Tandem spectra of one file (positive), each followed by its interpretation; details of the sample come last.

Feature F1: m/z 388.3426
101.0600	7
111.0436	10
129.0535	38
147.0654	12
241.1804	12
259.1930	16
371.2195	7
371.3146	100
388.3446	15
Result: Best ion formula, uncertain: C22H46NO4+. The call may need more than this one scan. Elutes at 3.6 min.
Fragment ions: 101.0600: C5H9O2+; 111.0436: C6H7O2+; 147.0654: C6H11O4+; 371.3146: C22H43O4+; 388.3446: C22H46NO4+ precursor
Candidates for C22H42O4 [M+NH4]+, with the chance of each: Dioctyl adipate, CCCCCCCCOC(=O)CCCCC(=O)OCCCCCCCC (20%); Di(2-ethylhexyl) adipate, CCCCC(CC)COC(=O)CCCCC(=O)OCC(CC)CCCC (4%); something else (76%)

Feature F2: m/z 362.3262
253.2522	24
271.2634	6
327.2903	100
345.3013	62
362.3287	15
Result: Probably MG 17:0, C20H40O4, as [M+NH4]+. Elutes at 3.1 min.
Fragment ions: 253.2522: C17H33O+; 271.2634: C17H35O2+; 327.2903: C20H39O3+; 345.3013: C20H41O4+; 362.3287: C20H44NO4+ precursor

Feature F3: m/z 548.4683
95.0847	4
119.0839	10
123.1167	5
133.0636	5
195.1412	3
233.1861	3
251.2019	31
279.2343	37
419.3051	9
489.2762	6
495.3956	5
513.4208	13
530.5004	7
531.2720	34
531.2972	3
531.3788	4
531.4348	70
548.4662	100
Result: Small ions: 123.1167 C9H15+, 95.0847 C7H11+. Elutes at 3.6 min.

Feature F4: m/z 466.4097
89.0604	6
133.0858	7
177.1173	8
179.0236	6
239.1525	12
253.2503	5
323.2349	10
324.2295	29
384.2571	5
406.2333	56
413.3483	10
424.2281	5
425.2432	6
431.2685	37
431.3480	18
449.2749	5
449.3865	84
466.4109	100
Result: Best ion formula, uncertain: C25H56NO6+. Elutes at 3.1 min.

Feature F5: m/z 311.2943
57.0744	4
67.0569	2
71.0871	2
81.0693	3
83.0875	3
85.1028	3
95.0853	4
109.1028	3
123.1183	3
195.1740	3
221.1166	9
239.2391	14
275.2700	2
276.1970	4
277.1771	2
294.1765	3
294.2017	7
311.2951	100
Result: Ion formula C20H39O2+; adduct and structure open. A better scan would help confirm this. Elutes at 3.9 min.

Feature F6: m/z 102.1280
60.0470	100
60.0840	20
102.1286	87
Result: Best ion formula, uncertain: C6H16N+. Elutes at 3.4 min.

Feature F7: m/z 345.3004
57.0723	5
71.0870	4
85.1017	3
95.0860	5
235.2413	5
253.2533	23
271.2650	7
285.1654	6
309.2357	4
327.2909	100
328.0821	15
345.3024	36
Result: A weak lead: MG 17:0, C20H40O4, [M+H]+. Elutes at 3.1 min.
Fragment ions: 95.0860: C7H11+; 235.2413: C17H31+; 253.2533: C17H33O+; 327.2909: C20H39O3+; 345.3024: C20H41O4+ precursor

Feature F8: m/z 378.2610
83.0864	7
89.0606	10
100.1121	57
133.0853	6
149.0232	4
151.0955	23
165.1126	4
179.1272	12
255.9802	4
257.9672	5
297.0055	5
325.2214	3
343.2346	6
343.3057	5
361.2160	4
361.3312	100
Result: Small ions: 100.1121 C6H14N+, 89.0606 C4H9O2+, 83.0864 C6H11+. Elutes at 3.3 min.

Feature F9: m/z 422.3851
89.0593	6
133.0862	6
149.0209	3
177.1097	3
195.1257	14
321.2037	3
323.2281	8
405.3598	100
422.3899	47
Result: Neutral losses: NH3 to 405.3598. Small ions: 133.0862 C6H13O3+, 89.0593 C4H9O2+. Elutes at 3.1 min.

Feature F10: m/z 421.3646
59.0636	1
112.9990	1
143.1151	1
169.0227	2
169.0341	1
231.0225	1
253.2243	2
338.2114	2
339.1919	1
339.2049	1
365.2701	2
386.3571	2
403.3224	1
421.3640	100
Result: Best ion formula, uncertain: C25H50NaO3+. This ion alone may not settle the call. Elutes at 3.3 min.

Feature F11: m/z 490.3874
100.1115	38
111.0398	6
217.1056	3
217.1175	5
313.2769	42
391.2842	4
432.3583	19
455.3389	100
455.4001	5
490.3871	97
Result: Likely formula C30H51NO4 ([M+H]+, ion C30H52NO4+). Elutes at 3.4 min.

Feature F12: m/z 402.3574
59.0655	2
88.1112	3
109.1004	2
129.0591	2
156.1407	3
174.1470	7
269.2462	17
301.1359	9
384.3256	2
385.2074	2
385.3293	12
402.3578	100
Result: Neutral losses: NH3 to 385.3293. Small ions: 109.1004 C8H13+, 88.1112 C5H14N+. Elutes at 3.0 min.

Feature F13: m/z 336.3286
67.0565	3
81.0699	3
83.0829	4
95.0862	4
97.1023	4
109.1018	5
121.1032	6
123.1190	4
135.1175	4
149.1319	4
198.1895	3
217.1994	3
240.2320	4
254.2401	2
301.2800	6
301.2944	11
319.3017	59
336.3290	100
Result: Neutral losses: NH3 to 319.3017. Small ions: 135.1175 C10H15+, 109.1018 C8H13+, 95.0862 C7H11+, 81.0699 C6H9+. Elutes at 3.8 min.

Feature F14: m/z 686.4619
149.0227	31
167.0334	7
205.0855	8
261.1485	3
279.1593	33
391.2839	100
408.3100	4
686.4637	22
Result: Best ion formula, uncertain: C40H64NO8+. This ion alone may not settle the call. Elutes at 3.6 min.
Fragment ions: 149.0227: C8H5O3+; 167.0334: C8H7O4+; 205.0855: C12H13O3+; 279.1593: C16H23O4+; 391.2839: C24H39O4+; 686.4637: C40H64NO8+ precursor

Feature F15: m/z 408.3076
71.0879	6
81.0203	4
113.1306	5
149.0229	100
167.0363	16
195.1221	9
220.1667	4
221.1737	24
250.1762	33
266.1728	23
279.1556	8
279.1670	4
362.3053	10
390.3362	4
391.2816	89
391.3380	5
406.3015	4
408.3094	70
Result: Likely formula C24H38O4 ([M+NH4]+, ion C24H42NO4+). Elutes at 3.1 min.

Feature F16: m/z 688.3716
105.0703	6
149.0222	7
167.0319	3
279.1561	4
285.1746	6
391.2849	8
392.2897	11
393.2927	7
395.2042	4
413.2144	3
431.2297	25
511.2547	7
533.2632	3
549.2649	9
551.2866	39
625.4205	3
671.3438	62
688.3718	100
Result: Neutral losses: NH3 to 671.3438. Small ions: 105.0703 C8H9+. Tentative formulas, best first: C41H49F3N3O3+, score 0.29. Elutes at 3.6 min.

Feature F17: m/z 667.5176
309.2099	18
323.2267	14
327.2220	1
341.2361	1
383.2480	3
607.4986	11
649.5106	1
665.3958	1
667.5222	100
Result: Neutral losses: C2H4O2 to 607.4986. Tentative formulas, best first: C36H77O6P2+, score 0.53; C38H72N2O5P+, score 0.28. If right, neutral C36H76O6P2, [M+H]+. Under C36H77O6P2+: fragment formulas: 649.5106 C36H75O5P2+, 607.4986 C34H73O4P2+, 383.2480 C18H41O4P2+, 341.2361 C16H39O3P2+. Elutes at 3.2 min.

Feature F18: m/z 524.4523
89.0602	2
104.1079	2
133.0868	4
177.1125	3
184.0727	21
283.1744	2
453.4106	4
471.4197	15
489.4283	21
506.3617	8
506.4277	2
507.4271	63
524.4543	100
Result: Neutral losses: NH3 to 507.4271. Small ions: 133.0868 C6H13O3+. Elutes at 3.5 min.

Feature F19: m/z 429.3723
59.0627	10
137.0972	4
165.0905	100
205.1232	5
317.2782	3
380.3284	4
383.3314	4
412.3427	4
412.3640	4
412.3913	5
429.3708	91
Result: Best ion formula, uncertain: C29H49O2+. Elutes at 3.6 min.
Fragment ions: 165.0905: C10H13O2+; 205.1232: C13H17O2+; 383.3314: C27H43O+; 429.3708: C29H49O2+ precursor
Candidates for C29H48O2 [M+H]+, with the chance of each: Cc1c(C)c2c(c(C)c1O)CCC(C)(C=CCC(C)CCCC(C)CCCC(C)C)O2 (26%); C=C(C)C(CCC(C)CCCC(C)C)CCC1(C)CCc2c(C)c(O)c(C)c(C)c2O1 (3%); Cc1c(C)c2c(c(C)c1O)CCC(C)(CCCC(C)CCCC(C)CCC1CC1C)O2 (3%); something else (68%)

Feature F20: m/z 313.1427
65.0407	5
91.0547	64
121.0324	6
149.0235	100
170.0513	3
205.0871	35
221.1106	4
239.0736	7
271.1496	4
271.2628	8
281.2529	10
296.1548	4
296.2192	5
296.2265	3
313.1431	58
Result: Tentative formulas, best first: C19H21O4+, score 0.68. Under C19H21O4+: main product ions: 205.0871 C12H13O3+, 149.0235 C8H5O3+, 91.0547 C7H7+. Elutes at 3.2 min.

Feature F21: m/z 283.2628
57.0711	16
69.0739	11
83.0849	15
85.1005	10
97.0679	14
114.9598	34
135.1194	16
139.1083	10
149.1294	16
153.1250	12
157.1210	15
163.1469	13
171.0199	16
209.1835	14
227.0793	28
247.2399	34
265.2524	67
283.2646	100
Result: Ion formula C18H35O2+; adduct and structure open. Possibly formed in the source. Elutes at 3.1 min.

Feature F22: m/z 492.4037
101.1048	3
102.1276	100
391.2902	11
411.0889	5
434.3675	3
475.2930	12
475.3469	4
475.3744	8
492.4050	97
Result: Best ion formula, uncertain: C30H54NO4+. A better scan would help confirm this. Elutes at 3.4 min.

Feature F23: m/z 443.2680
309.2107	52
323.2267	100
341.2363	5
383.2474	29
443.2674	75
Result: Neutral losses: C2H4O2 to 383.2474. Tentative formulas, best first: C20H45O6P2+, score 0.11. Elutes at 3.2 min.

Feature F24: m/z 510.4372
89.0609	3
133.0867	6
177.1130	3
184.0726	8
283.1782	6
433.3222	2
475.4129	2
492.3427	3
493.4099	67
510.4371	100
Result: Tentatively CCCCCCCCCCCCCCCOCCOCCOCCOCCOCCOCCO or a related isomer (C27H56O7, [M+NH4]+). Elutes at 3.1 min.
Fragment ions: 493.4099: C27H57O7+; 510.4371: C27H60NO7+ precursor
Candidates for C27H56O7 [M+NH4]+, with the chance of each: CCCCCCCCCCCCCCCOCCOCCOCCOCCOCCOCCO (50%); something else (50%)

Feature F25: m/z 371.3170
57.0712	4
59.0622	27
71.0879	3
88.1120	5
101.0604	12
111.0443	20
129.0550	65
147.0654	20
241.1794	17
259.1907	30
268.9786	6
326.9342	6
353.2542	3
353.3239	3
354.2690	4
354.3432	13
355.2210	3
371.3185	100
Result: Small ions: 129.0550 C6H9O3+, 111.0443 C6H7O2+, 101.0604 C5H9O2+, 88.1120 C5H14N+. Elutes at 3.6 min.

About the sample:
Source: Homo sapiens
Neuropathy: absent
Method: reversed-phase LC-MS positive mode QTOF
Material: plasma
Clinical group: diabetic
Data set: Metabolomics Workbench ST000743 - GNPS - Metabolomics of bariatric weight loss
